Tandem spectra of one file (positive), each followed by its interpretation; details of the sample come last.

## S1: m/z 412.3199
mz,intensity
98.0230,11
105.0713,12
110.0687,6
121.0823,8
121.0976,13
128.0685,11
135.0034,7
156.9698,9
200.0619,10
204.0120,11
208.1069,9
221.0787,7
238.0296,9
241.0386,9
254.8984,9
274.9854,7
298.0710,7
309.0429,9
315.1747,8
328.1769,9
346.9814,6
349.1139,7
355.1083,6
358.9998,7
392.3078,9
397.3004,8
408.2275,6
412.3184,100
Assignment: Ion formula probably C27H42NO2+. RT = 306 s

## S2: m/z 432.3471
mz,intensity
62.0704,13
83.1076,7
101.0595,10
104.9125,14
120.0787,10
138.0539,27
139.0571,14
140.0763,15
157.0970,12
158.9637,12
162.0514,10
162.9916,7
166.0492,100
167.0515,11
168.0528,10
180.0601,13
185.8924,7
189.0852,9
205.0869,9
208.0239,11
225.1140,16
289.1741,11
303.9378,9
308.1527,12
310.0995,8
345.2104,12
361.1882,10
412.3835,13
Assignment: Ion formula C27H46NO3+; adduct and structure open. Some main peaks are unassigned, so the spectrum may be mixed. RT = 564 s

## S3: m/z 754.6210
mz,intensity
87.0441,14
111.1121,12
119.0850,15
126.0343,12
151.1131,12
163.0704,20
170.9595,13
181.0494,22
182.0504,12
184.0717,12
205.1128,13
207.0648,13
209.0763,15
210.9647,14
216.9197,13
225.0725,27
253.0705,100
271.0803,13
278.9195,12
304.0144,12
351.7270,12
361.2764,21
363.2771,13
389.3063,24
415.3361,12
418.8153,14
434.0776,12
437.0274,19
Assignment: Fragments with one fitting formula: 119.0850 C9H11+, 87.0441 C4H7O2+. RT = 673 s

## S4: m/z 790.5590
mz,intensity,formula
60.0248,6,
86.0969,7,C5H12N+
104.1044,7,
184.0730,100,
185.0765,10,
201.0359,7,
228.1273,7,
230.0620,8,
261.1666,6,
267.2672,12,C18H35O+
352.2841,14,C21H38NO3+
354.3558,7,
356.2668,6,
435.2396,7,
463.2060,6,C21H36O9P+
464.2120,6,
470.4346,7,C32H56NO+
506.3024,7,
508.2993,10,
515.8928,6,
525.4592,6,
528.3392,7,
585.5095,8,C35H69O6+
605.5485,29,C39H73O4+
605.6830,7,
607.5685,7,C39H75O4+
741.4561,7,
787.7842,6,
Assignment: Ion formula probably C42H81NO10P+. Likely class: Glycerophospholipids. RT = 428 s

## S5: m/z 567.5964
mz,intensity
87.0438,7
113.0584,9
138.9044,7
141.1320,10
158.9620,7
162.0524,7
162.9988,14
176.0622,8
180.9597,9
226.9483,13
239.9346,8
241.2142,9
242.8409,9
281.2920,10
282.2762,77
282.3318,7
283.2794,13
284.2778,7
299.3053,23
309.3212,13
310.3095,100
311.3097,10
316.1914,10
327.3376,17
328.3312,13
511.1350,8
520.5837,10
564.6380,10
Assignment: Fragments with one fitting formula: 87.0438 C4H7O2+. RT = 720 s

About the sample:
Organism or sample type: Homo sapiens
Mass spectrometer: maXis
Run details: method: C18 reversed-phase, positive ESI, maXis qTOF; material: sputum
Title: Cross Sectional CF Sputum Samples
Keywords: cystic fibrosis, sputum
